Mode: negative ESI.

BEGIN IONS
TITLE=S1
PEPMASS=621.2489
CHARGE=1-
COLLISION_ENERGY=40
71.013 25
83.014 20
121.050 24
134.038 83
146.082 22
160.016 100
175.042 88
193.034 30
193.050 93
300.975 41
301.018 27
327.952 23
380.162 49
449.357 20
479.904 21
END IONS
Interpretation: Unassigned. The spectrum may be mixed. Observed at 305 s.

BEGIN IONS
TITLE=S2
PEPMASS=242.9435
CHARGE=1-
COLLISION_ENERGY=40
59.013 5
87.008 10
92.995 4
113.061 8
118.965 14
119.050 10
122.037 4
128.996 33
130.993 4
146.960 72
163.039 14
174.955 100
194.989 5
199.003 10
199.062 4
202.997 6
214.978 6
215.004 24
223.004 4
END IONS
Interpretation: No confident match or formula. The spectrum may be mixed. Observed at 310 s.

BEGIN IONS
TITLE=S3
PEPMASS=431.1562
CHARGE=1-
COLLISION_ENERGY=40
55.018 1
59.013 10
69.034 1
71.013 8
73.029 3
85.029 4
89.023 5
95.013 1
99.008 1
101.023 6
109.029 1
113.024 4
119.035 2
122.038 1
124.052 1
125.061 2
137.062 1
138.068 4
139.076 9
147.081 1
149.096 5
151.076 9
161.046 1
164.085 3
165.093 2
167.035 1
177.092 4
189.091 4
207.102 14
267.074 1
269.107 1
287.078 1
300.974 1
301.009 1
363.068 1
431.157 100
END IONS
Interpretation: Unknown. Observed at 310 s.

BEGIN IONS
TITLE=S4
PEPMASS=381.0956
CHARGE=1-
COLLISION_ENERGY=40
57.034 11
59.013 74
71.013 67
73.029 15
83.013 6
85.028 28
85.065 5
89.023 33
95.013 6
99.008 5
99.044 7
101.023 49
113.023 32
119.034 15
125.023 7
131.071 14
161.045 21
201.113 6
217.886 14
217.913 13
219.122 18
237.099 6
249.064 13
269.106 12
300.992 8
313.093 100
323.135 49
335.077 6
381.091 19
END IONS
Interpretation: No annotation. The spectrum may be mixed. Observed at 315 s.

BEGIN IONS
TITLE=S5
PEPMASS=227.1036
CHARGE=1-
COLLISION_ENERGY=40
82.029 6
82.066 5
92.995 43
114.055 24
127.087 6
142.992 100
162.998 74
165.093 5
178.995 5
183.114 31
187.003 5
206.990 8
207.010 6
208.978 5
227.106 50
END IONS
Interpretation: Tentative composition C10H15N2O4-. May be an in-source fragment. Much of the strong signal is not assigned to this ion. The spectrum may be mixed. Observed at 315 s.

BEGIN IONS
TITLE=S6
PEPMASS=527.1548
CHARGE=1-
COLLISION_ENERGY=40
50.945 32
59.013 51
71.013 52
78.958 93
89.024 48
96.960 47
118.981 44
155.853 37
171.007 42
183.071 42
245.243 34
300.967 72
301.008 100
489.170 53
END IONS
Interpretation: Tentative composition C21H32ClO13-. Another ion of the same compound would help confirm this. Observed at 316 s.

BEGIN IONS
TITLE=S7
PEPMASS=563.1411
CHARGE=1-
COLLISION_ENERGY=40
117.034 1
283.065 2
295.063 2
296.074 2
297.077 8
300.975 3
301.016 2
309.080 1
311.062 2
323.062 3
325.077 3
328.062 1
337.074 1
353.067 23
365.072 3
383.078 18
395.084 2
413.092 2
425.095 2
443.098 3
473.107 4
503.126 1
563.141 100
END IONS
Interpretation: The ion is C26H27O14-. Another ion of the same compound would help confirm this. Observed at 319 s.

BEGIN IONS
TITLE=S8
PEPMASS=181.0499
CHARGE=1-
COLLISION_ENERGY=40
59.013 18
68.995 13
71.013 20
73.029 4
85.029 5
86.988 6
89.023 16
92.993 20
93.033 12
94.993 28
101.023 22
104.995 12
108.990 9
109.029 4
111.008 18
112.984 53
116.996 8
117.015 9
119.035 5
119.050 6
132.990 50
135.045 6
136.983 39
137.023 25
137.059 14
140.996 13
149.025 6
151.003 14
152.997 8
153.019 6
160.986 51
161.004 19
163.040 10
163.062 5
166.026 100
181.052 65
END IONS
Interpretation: The ion is C9H9O4-. May be an in-source fragment. The spectrum may be mixed. Observed at 319 s.

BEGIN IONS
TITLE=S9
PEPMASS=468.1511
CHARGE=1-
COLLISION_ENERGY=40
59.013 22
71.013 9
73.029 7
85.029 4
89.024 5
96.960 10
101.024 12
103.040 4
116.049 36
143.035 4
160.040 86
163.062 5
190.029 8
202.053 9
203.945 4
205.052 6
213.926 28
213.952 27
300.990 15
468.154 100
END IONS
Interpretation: No confident match or formula. Observed at 323 s.

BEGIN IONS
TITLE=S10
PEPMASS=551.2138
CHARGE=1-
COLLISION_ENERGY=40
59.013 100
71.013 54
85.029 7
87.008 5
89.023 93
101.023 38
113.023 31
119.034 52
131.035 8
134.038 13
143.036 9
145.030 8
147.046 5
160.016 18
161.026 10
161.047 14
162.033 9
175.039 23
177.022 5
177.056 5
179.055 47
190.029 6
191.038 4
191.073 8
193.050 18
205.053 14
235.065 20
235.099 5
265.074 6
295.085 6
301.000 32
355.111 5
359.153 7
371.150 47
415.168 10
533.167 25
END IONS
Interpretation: Tentative composition C27H35O12-. Another ion of the same compound would help confirm this. Confidence 0.73. The spectrum may be mixed. Observed at 325 s.

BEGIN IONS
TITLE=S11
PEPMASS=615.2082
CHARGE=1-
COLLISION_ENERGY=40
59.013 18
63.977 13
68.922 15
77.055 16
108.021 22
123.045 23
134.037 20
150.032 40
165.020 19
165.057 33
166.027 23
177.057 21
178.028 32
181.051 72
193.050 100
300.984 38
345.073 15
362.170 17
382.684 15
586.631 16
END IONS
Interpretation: Unknown. Observed at 326 s.

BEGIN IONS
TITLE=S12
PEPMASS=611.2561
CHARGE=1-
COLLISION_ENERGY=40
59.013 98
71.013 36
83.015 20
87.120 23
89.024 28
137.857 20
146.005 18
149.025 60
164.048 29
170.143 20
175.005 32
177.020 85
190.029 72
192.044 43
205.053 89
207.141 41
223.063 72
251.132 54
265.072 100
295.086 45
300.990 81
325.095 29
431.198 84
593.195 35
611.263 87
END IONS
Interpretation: Not annotated. The spectrum may be mixed. Observed at 328 s.

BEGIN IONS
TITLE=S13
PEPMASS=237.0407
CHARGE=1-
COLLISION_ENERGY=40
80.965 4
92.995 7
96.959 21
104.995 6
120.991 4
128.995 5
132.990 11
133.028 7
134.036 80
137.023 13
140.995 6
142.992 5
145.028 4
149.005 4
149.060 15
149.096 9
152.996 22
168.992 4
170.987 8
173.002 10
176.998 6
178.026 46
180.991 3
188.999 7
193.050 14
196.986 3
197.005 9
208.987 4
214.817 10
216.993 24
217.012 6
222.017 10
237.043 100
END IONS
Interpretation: Tentative formulas, best first: C11H9O6- (36% of fragment height). The spectrum may be mixed. Observed at 332 s.

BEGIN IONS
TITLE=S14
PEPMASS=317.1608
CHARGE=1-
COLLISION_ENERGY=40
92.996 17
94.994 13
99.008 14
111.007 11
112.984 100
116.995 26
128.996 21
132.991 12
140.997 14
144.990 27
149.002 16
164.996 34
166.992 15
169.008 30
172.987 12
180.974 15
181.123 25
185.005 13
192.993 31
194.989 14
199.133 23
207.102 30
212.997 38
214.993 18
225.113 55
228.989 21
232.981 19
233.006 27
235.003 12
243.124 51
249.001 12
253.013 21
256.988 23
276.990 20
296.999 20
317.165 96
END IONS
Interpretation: No annotation. The spectrum may be mixed. Observed at 339 s.

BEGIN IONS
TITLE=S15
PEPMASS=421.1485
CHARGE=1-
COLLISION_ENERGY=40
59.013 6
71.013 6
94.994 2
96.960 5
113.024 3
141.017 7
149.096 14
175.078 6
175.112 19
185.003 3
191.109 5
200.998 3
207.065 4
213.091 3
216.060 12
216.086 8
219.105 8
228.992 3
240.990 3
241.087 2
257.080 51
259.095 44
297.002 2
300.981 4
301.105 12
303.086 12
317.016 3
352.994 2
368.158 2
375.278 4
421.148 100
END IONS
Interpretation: The ion is C19H26NaO9-. Another ion of the same compound would help confirm this. The spectrum may be mixed. Observed at 340 s.

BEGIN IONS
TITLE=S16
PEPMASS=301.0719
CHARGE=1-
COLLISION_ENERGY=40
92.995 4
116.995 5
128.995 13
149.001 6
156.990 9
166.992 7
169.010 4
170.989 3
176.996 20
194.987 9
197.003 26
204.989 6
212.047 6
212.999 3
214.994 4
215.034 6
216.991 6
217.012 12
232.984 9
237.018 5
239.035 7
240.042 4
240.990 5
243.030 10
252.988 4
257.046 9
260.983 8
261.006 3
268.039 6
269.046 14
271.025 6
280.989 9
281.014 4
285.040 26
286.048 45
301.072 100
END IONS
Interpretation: C16H13O6-; most likely C16H14O6 as [M-H]-. No structure assigned. The spectrum may be mixed. Observed at 341 s.

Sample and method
Species: Triticum aestivum
Instrument: Thermo Q Exactive HF-X Orbitrap
Run details: material: grain; strain: Zhoumai 22; method: negative polarity, C18; extract: 80% methanol; sample source: wheat grains; cultivar: ZM22
Title: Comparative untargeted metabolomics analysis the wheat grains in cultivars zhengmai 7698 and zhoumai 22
